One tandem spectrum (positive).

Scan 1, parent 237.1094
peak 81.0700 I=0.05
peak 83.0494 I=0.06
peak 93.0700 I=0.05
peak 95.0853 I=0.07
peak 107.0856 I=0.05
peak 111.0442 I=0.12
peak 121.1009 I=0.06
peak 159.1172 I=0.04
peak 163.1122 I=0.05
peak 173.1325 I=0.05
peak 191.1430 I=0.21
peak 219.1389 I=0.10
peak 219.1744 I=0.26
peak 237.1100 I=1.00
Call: Small ions: 121.1009 C9H13+, 111.0442 C6H7O2+, 107.0856 C8H11+, 95.0853 C7H11+, 93.0700 C7H9+, 83.0494 C5H7O+, 81.0700 C6H9+. Retention time: 448 s.

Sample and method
Source given for the study: environmental samples
Acquired on: Q Exactive
Study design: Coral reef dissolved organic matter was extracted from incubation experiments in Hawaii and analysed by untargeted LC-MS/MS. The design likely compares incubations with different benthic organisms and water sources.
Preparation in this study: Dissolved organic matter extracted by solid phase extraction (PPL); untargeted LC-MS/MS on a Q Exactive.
Setting: coral reef incubation experiment
Extract: solid phase extraction PPL
Material: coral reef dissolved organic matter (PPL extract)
Data set: Coral reef DOM - REACTOME Hawaii 2017
